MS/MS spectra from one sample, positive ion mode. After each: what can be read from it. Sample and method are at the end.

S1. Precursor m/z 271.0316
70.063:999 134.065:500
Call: Tentative composition C8H12KN2O6+. This ion alone may not settle the call. RT = 402 s

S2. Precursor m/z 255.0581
156.026:999[C4H7NNaO4+ (loss of C4H5NO2)] 140.031:749[C4H7NNaO3+] 84.042:500[C2H7NNaO+] 74.020:250 83.062:250[C4H7N2+] 109.995:250 110.066:250 123.055:250[C6H7N2O+] 156.034:250 165.060:250 167.996:250 238.025:250
Call: Ion C8H12N2NaO6+, likely [M+Na]+ of C8H12N2O6; structure open. This ion alone may not settle the call. RT = 401 s

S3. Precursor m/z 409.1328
226.068:999[C8H13NNaO5+] 146.982:486[C2H5NaO4P+] 86.093:123 350.073:87 409.127:57 206.051:20
Call: Ion C13H27N2NaO9P+, likely [M+Na]+ of C13H27N2O9P; structure open. RT = 403 s.
Structure candidates for C13H27N2O9P [M+Na]+, most likely first: CC(=O)NC1C(OP(=O)([O-])OCC[N+](C)(C)C)OC(CO)C(O)C1O (in silico) 15%; other 85%

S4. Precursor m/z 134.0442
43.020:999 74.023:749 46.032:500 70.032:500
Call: Ion formula C4H8NO4+; adduct and structure open. A better scan would help confirm this. Some main peaks are unassigned, so the spectrum may be mixed. RT = 401 s

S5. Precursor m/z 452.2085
452.212:999[C18H31N5NaO7+ precursor] 355.150:566 337.140:166[C16H21N2O6+] 227.063:125 319.135:83[C13H20N4NaO4+] 434.197:83[C18H29N5NaO6+ (loss of H2O)] 133.079:42 404.179:42 434.211:42
Call: Ion C18H31N5NaO7+, likely [M+Na]+ of C18H31N5O7; structure open. This ion alone may not settle the call. RT = 411 s

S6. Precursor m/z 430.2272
129.101:999 186.124:304[C8H16N3O2+] 84.080:188[C5H10N+] 297.153:152 169.101:91[C13H13+] 279.141:91 297.138:91[C9H21N4O7+] 297.172:91[C17H21N4O+] 430.224:91 267.139:61 267.160:61 279.153:61 315.169:61 333.176:61[C13H25N4O6+ (loss of C5H7NO)]
Call: Ion C18H32N5O7+, likely [M+H]+ of C18H31N5O7; structure open. A better scan would help confirm this. RT = 411 s.
Structure candidates for C18H31N5O7 [M+H]+, most likely first: NCCCCC(NC(=O)CNC(=O)C(N)CCC(=O)O)C(=O)N1CCCC1C(=O)O (in silico) 7%; NCCCCC(N)C(=O)NCC(=O)NC(CCC(=O)O)C(=O)N1CCCC1C(=O)O (in silico) 3%; other 90%

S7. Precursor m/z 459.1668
459.171:999[C16H28N4NaO10+ precursor] 441.146:134 123.056:100[C6H7N2O+] 156.072:100 156.086:100 226.068:100 243.096:100 339.120:100[C15H19N2O7+] 358.111:100 397.164:100 239.071:67 256.089:67[C8H15N3NaO5+] 340.127:67 415.138:67
Call: Ion formula C16H28N4NaO10+; adduct and structure open. This ion alone may not settle the call. RT = 410 s

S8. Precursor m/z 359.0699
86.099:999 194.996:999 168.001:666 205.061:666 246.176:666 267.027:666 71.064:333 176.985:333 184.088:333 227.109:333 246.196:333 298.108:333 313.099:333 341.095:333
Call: Ion formula C9H21NaO11P+; adduct and structure open. This ion alone may not settle the call. RT = 406 s

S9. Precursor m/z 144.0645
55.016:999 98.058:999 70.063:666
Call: Ion formula C6H10NO3+; adduct and structure open. RT = 411 s

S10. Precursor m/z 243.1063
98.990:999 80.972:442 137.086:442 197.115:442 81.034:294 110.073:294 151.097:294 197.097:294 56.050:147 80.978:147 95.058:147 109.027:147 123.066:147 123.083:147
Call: Tentative composition C7H16N4NaO4+. This ion alone may not settle the call. The spectrum may be mixed. RT = 404 s

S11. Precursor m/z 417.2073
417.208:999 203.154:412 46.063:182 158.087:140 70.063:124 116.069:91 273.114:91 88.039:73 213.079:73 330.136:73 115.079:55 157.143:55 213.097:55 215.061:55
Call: Small ions: 157.143 C7H17N4+, 88.039 C3H6NO2+. RT = 404 s

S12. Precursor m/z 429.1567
429.158:999[C15H26N4NaO9+ precursor] 309.124:271 358.114:174 243.088:122 123.053:101[C4H8N2NaO+] 226.075:68 225.091:63 143.027:41 411.148:33[C15H24N4NaO8+ (loss of H2O)] 209.061:25 238.070:25 412.117:25 166.006:17 181.063:17
Call: Tentative composition C15H26N4NaO9+. This ion alone may not settle the call. RT = 402 s

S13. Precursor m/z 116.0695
70.066:999[C4H8N+ (loss of CH2O2)] 43.051:39 53.036:39 59.985:39 68.043:39
Call: Tentatively Proline, O=C(O)C1CCCN1 or a related isomer (C5H9NO2, [M+H]+). Class: Carboxylic acids and derivatives. RT = 412 s.
Structure candidates for C5H9NO2 [M+H]+, most likely first: Proline, O=C(O)C1CCCN1 40%; other 60%

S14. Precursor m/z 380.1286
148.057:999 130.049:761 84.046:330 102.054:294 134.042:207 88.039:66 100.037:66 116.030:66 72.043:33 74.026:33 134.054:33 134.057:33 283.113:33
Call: Small ions: 102.054 C4H8NO2+, 88.039 C3H6NO2+, 84.046 C4H6NO+. Often a marker: 84.046 (glutamate or glutamine fragment); isomers are possible. RT = 402 s

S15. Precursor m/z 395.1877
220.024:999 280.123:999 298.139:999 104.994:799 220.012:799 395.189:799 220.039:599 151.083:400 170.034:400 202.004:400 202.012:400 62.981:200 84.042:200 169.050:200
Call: Tentative composition C16H28N4NaO6+. This ion alone may not settle the call. RT = 402 s

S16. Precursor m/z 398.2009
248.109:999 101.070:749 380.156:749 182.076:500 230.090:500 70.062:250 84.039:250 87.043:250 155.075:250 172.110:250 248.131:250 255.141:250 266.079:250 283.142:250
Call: Small ions: 101.070 C4H9N2O+, 87.043 C4H7O2+. The spectrum may be mixed. RT = 409 s

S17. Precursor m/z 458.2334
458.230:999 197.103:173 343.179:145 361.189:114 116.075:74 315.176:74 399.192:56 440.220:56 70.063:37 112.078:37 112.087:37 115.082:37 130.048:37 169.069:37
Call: Unknown. RT = 402 s

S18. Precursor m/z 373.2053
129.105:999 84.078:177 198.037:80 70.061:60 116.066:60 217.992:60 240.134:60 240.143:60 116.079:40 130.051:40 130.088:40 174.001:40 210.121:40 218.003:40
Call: Ion formula C16H29N4O6+; adduct and structure open. A better scan would help confirm this. Some main peaks are unassigned, so the spectrum may be mixed. RT = 402 s

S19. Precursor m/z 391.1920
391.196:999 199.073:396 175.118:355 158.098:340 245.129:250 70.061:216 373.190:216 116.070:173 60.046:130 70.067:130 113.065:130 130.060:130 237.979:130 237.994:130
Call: Small ions: 116.070 C5H10NO2+, 60.046 C2H6NO+. RT = 401 s

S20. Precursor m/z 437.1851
126.056:999 216.096:478[C8H14N3O4+] 216.109:359 217.087:359[C13H13O3+] 84.043:239 120.062:239 138.061:239 199.075:239[C13H11O2+] 216.084:239[C4H14N3O7+] 234.100:239 234.112:239[C13H16NO3+] 437.191:239[C16H29N4O10+ precursor] 130.043:120 136.035:120
Call: Tentative composition C16H29N4O10+. This ion alone may not settle the call. RT = 410 s

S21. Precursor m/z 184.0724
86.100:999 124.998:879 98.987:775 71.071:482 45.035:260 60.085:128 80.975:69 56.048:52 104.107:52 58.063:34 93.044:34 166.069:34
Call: Ion formula C5H15NO4P+; adduct and structure open. A better scan would help confirm this. RT = 403 s

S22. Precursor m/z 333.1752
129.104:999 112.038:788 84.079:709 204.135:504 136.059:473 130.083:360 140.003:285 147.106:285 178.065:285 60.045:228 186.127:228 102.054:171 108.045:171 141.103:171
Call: Mass differences fit C5H7NO3 to 204.135. Small ions: 102.054 C4H8NO2+, 60.045 C2H6NO+. RT = 404 s

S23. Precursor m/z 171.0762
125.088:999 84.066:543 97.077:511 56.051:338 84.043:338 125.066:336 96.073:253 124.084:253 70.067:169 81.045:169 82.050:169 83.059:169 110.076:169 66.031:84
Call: Tentative composition C7H11N2O3+. RT = 412 s

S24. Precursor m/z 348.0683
136.062:999 97.023:132 84.078:66 102.053:66 228.110:66[C8H14N5O3+]
Call: Tentative composition C10H15N5O7P+. RT = 404 s.
Structure candidates for C10H14N5O7P [M+H]+, most likely first: adenosine 5'-monophosphate, Nc1ncnc2c1ncn2C1OC(COP(=O)(O)O)C(O)C1O 30%; 3'-AMP, Nc1ncnc2c1ncn2C1OC(CO)C(OP(=O)(O)O)C1O 6%; other 64%

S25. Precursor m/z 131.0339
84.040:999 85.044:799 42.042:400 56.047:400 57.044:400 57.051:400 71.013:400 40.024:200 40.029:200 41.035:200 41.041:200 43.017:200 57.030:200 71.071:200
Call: Ion formula C5H7O4+; adduct and structure open. This ion alone may not settle the call. Some main peaks are unassigned, so the spectrum may be mixed. The spectrum may be mixed. RT = 401 s

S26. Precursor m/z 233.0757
88.041:999[C3H6NO2+] 74.023:948[C2H4NO2+] 134.042:500 72.043:440 70.029:307[C3H4NO+] 72.082:253[C4H10N+] 84.048:252 116.036:248 100.038:216[C4H6NO2+] 46.028:122[CH4NO+] 43.016:97 55.053:73[C4H7+] 56.048:73 127.051:73[C5H7N2O2+]
Call: Ion C8H13N2O6+, likely [M+H]+ of C8H12N2O6; structure open. RT = 402 s

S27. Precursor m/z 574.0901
136.064:999 348.067:708 428.020:337 232.079:169 348.091:169 97.016:84 97.028:84[C5H5O2+] 352.029:84 418.992:84 524.033:84
Call: Ion C16H26N5O14P2+, likely [M+H]+ of C16H25N5O14P2; structure open. A better scan would help confirm this. RT = 408 s.
Structure candidates for C16H25N5O14P2 [M+H]+, most likely first: CC1OC(OP(=O)(O)OP(=O)(O)OCC2OC(n3cnc4c(N)ncnc43)C(O)C2O)C(O)C(O)C1O 24%; CC(OP(=O)(OCC1OC(n2cnc3c(N)ncnc32)C(O)C1O)OP(=O)(O)O)C(O)C(O)C(O)C=O 5%; other 71%

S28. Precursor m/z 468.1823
89.056:999 371.133:999[C13H24KN4O6+ (loss of C5H7NO)] 353.111:666[C14H22KN2O6+] 206.048:333 283.172:333 322.150:333 371.152:333 452.233:333
Call: Tentative composition C18H31KN5O7+. This ion alone may not settle the call. RT = 411 s

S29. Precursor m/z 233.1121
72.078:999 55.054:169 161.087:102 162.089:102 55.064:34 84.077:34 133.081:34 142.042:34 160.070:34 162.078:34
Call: Ion formula C9H17N2O5+; adduct and structure open. A better scan would help confirm this. Some main peaks are unassigned, so the spectrum may be mixed. RT = 411 s

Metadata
Source: Homo sapiens
Instrument: ABI Sciex 6600 TripleTOF
Genotype: wild type
Strain: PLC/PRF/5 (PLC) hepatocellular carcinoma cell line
Material: Cultured cells
This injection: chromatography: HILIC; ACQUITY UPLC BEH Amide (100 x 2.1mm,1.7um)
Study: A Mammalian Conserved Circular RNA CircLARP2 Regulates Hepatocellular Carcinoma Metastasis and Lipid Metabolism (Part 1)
